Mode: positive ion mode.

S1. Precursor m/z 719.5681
184.073 26 C5H15NO4P+
301.143 6
441.297 17 C21H46O7P+
447.336 1 C23H48N2O4P+
465.346 17 C23H50N2O5P+
701.560 6 C39H78N2O6P+ loss of H2O
717.274 1
719.569 100 C39H80N2O7P+ precursor
Annotation: Likely formula C39H79N2O7P ([M+H]+, ion C39H80N2O7P+). This scan alone may not settle the call. Estimated probability 0.74. Retention 290 s.

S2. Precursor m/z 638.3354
279.114 2
335.178 3
453.122 4
509.185 16 C25H35O7P2+
565.247 17 C29H43O7P2+ loss of C4H11N
621.309 100 C33H51O7P2+ loss of NH3
638.338 20 C33H54NO7P2+ precursor
Annotation: Ion formula probably C33H54NO7P2+. Estimated probability 0.59. Retention 297 s.
Possible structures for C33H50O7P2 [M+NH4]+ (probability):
  CC(C)(C)c1ccc(OP2OCC3(CO2)COP(=O)(Oc2ccc(C(C)(C)C)cc2C(C)(C)C)OC3)c(C(C)(C)C)c1 (39%)
  other (61%)

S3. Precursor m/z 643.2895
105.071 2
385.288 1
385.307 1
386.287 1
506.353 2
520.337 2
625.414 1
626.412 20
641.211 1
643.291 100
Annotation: Ion formula probably C33H50NaO7P2+. This ion alone may not settle the call. Retention 300 s.

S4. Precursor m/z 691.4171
301.142 28
413.264 100 C24H38NaO4+
691.423 39 C40H60NaO8+ precursor
Annotation: Ion formula probably C40H60NaO8+. Estimated probability 0.65. Retention 302 s.

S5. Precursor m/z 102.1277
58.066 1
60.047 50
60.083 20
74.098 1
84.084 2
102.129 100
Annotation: Ion formula probably C6H16N+. Retention 306 s.

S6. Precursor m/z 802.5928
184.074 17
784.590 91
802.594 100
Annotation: Ion formula probably C44H85NO9P+. This scan alone may not settle the call. Retention 308 s.

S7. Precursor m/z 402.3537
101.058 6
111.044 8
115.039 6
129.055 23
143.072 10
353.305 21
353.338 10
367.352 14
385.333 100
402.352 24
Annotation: Small ions: 129.055 C6H9O3+, 115.039 C5H7O3+, 111.044 C6H7O2+. Retention 310 s.

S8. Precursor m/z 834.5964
236.235 7
264.270 3 C18H34N+
474.464 5 C32H60NO+
492.475 40 C32H62NO2+
510.488 9 C32H64NO3+
654.532 2 C38H72NO7+
775.481 2
776.559 2
816.582 50 C44H82NO12+ loss of H2O
834.585 100 C44H84NO13+ precursor
Annotation: A weak lead: Hex2Cer 32:1;O2, C44H83NO13, [M+H]+. Estimated probability 0.57. Retention 313 s.

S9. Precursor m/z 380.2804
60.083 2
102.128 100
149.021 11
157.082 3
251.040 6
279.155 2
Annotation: Small ions: 102.128 C6H16N+. Tentative formulas, best first: C22H38NO4+, score 0.20. Retention 313 s.

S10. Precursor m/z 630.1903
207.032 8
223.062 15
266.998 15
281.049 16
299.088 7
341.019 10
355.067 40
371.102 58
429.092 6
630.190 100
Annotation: Tentative formulas, best first: C27H33N3NaO13+, score 0.19. Retention 314 s.

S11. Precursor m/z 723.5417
500.481 1
540.474 20 C34H63NNaO2+
664.467 33 C36H68NNaO6P+ loss of C3H9N
721.233 1
723.539 100 C39H77N2NaO6P+ precursor
Annotation: A weak lead: SM 34:2;O2, C39H77N2O6P, [M+Na]+. Estimated probability 0.55. Retention 315 s.

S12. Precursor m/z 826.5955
184.072 18
549.487 7 C35H65O4+
808.584 100 C46H83NO8P+ loss of H2O
826.592 77 C46H85NO9P+ precursor
Annotation: Likely formula C46H84NO9P ([M+H]+, ion C46H85NO9P+). Estimated probability 0.75. Retention 315 s.

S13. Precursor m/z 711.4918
59.062 3
528.475 57
652.467 100 C41H64O6+•
709.270 3
Annotation: Ion formula probably C42H67N2O7+. This ion alone may not settle the call. Estimated probability 0.73. Retention 326 s.

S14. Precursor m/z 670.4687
119.086 16 C9H11+
239.231 2
413.333 2
515.382 3
519.369 5 C31H51O6+
533.381 5 C32H53O6+
653.437 100 C40H61O7+ loss of NH3
670.463 57 C40H64NO7+ precursor
Annotation: Likely formula C40H60O7 ([M+NH4]+, ion C40H64NO7+). Estimated probability 0.79. Retention 327 s.
Possible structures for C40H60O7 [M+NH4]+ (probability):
  CCCCCCCCCCCCCCCCCC(=O)OCC(O)C1OC(c2ccc(C)cc2)OC2COC(c3ccc(C)cc3)OC21 (30%)
  CCCCCCCCCCCCCCCCCC(=O)OCC(O)C1OC(c2ccc(C)c(C)c2)OC2COC(c3ccccc3)OC21 (in silico) (3%)
  CCCCCCCCCCCCCCCC(=O)OCC(O)C1OC(c2ccc(CC)cc2)OC2COC(c3ccc(CC)cc3)OC21 (in silico) (3%)
  other (64%)

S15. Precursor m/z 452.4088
71.086 2 C5H11+
100.037 3
182.117 25 C10H16NO2+
394.223 2
410.323 5
452.407 100 C28H54NO3+ precursor
Annotation: Likely formula C28H53NO3 ([M+H]+, ion C28H54NO3+). This scan alone may not settle the call. Estimated probability 0.73. Retention 334 s.
Possible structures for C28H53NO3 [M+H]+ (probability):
  CCCCCCCCCCCCCCCCCCOC(=O)CCC(=O)NC1CCCCC1 (in silico) (15%)
  other (85%)

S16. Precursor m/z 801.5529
203.143 3
219.174 100 C15H23O+
728.463 4
784.525 24 C48H70N3O6+ loss of NH3
801.552 88 C48H73N4O6+ precursor
Annotation: [M+NH4]+ of C48H69N3O6; best candidate, uncertain: Irganox 3114, CC(C)(C)c1cc(Cn2c(=O)n(Cc3cc(C(C)(C)C)c(O)c(C(C)(C)C)c3)c(=O)n(Cc3cc(C(C)(C)C)c(O)c(C(C)(C)C)c3)c2=O)cc(C(C)(C)C)c1O. Class: Benzene and substituted derivatives. Estimated probability 0.65. Retention 338 s.
Possible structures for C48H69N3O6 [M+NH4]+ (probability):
  Irganox 3114, CC(C)(C)c1cc(Cn2c(=O)n(Cc3cc(C(C)(C)C)c(O)c(C(C)(C)C)c3)c(=O)n(Cc3cc(C(C)(C)C)c(O)c(C(C)(C)C)c3)c2=O)cc(C(C)(C)C)c1O (65%)
  other (35%)

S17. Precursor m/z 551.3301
327.083 12
383.139 21 C22H24O4P+
383.161 5
439.203 45 C26H32O4P+
439.242 1
495.261 51
495.316 4
533.490 2
551.327 100 C34H48O4P+ precursor
Annotation: Ion formula probably C34H48O4P+. This ion alone may not settle the call. Estimated probability 0.73. Retention 339 s.

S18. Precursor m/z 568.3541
327.071 4
383.143 14
439.204 40 C26H32O4P+
495.270 31
551.328 100 C34H48O4P+ loss of NH3
568.355 19 C34H51NO4P+ precursor
Annotation: Likely formula C34H47O4P ([M+NH4]+, ion C34H51NO4P+). Estimated probability 0.90. Retention 339 s.
Possible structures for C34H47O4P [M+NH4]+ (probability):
  bis(2,4-ditert-butylphenyl) phenyl phosphate, CC(C)(C)c1ccc(OP(=O)(Oc2ccccc2)Oc2ccc(C(C)(C)C)cc2C(C)(C)C)c(C(C)(C)C)c1 (22%)
  CC(C)(C)c1ccc(OP(=O)(Oc2ccc(C(C)(C)C)cc2)Oc2ccc(C(C)(C)C)cc2C(C)(C)C)cc1 (in silico) (12%)
  other (66%)

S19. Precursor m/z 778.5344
146.980 1
573.487 2
595.469 11
719.460 14 C39H69NaO8P+ loss of C3H9N
778.534 100 C42H78NNaO8P+ precursor
Annotation: Ion formula probably C42H78NNaO8P+. Estimated probability 0.51. Retention 342 s.

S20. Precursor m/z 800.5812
184.072 10 C5H15NO4P+
219.174 3 C15H23O+
617.474 1 C38H65O6+
756.533 2 C42H77O9P+•
784.529 2
798.010 1
800.578 100 C44H83NO9P+ precursor
Annotation: Probably PC 36:3;O, C44H82NO9P, as [M+H]+. Estimated probability 0.72. Retention 343 s.

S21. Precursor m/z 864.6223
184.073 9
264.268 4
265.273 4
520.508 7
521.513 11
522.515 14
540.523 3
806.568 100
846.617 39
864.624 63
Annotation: Ion formula probably C46H88NO13+. The selected precursor is its M+2 isotope peak. Retention 351 s.

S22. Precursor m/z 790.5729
184.073 15 C5H15NO4P+
550.328 1
649.518 17
790.570 100 C46H81NO7P+ precursor
Annotation: Probably PC O-38:7, C46H80NO7P, as [M+H]+. Estimated probability 0.86. Retention 383 s.

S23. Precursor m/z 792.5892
184.073 19 C5H15NO4P+
651.531 2
734.569 12
792.589 100 C46H83NO7P+ precursor
Annotation: Likely formula C46H82NO7P ([M+H]+, ion C46H83NO7P+). Class: Glycerophospholipids. Estimated probability 0.84. Retention 389 s.

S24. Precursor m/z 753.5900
570.521 14
579.534 3
580.535 2
581.543 17
694.511 26 C38H74NNaO6P+ loss of C3H9N
753.585 100 C41H83N2NaO6P+ precursor
Annotation: Probably SM 36:1;O2, C41H83N2O6P, as [M+Na]+. This scan alone may not settle the call. Estimated probability 0.74. Retention 391 s.

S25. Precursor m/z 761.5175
86.098 4
125.001 9 C2H6O4P+
184.073 100 C5H15NO4P+
184.962 5
185.076 39
496.339 4
497.342 5
505.345 2
578.522 3
759.157 18
Annotation: Probably SM 38:8;O3, C43H73N2O7P, as [M+H]+. Estimated probability 0.75. Retention 395 s.

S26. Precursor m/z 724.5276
203.180 2 C15H23+
266.283 2 C18H36N+
269.226 2
279.268 2 C19H35O+
361.274 48 C23H37O3+
364.261 29 C18H39NO4P+
484.281 4 C25H43NO6P+
583.507 18 C39H67O3+
706.516 3 C41H73NO6P+ loss of H2O
724.525 100 C41H75NO7P+ precursor
Annotation: A weak lead: PE O-36:5, C41H74NO7P, [M+H]+. Estimated probability 0.59. Retention 398 s.

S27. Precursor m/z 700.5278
266.284 2 C18H36N+
279.267 2
337.274 53 C21H37O3+
364.261 26 C18H39NO4P+
460.282 4 C23H43NO6P+
559.508 15 C37H67O3+
682.520 2 C39H73NO6P+ loss of H2O
700.527 100 C39H75NO7P+ precursor
Annotation: A weak lead: PE O-34:3, C39H74NO7P, [M+H]+. Estimated probability 0.58. Retention 400 s.

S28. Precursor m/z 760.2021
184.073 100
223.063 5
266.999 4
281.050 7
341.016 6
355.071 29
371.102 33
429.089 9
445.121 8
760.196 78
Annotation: Reads as siloxane background ion. This scan alone may not settle the call. Estimated probability 0.93. Retention 406 s.

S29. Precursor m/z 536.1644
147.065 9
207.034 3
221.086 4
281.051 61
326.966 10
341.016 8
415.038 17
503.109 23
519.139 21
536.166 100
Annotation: Reads as siloxane background ion. Estimated probability 0.95. Retention 415 s.

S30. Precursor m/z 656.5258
267.218 6
311.258 6 C19H35O3+
335.252 10
337.273 29 C21H37O3+
359.264 7
591.381 8
621.482 48
621.516 7
639.495 49 C41H67O5+ loss of NH3
656.524 100 C41H70NO5+ precursor
Annotation: Ion formula probably C41H70NO5+. Retention 416 s.

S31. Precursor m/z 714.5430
293.286 2
336.206 1
337.273 40 C21H37O3+
378.277 22
441.314 3 C25H46O4P+
460.279 3
551.513 2
573.529 12
696.529 2 C40H75NO6P+ loss of H2O
714.545 100 C40H77NO7P+ precursor
Annotation: Ion formula probably C40H77NO7P+. Retention 418 s.

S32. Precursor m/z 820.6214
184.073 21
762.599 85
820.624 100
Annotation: Ion formula probably C48H87NO7P+. This scan alone may not settle the call. Retention 424 s.

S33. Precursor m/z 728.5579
294.314 1
307.302 2
337.273 33 C21H37O3+
339.290 9 C21H39O3+
390.274 5 C20H41NO4P+
392.290 18 C24H40O4+•
460.281 2 C23H43NO6P+
587.538 12 C39H71O3+
710.541 2
728.557 100 C41H79NO7P+ precursor
Annotation: A weak lead: PE O-36:3, C41H78NO7P, [M+H]+. Estimated probability 0.52. Retention 434 s.

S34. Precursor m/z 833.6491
650.584 12
774.576 20 C44H82NNaO6P+ loss of C3H9N
833.651 100 C47H91N2NaO6P+ precursor
Annotation: [M+Na]+ of SM 42:3;O2, C47H91N2O6P. Estimated probability 1.00. Retention 436 s.

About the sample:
Study design: Huh-7 (HuH-7 Lok) hepatoma cells with stable overexpression or shRNA knockdown of NAFLD-associated genes (GCKR, PPP1R3B, TM6SF2) were lipid-starved and loaded with oleic acid. Untargeted lipidomics compares each modified line with its vector or non-targeting control.
Run details: run type: pooled QC; method: positive mode QTOF lipidomics
Title: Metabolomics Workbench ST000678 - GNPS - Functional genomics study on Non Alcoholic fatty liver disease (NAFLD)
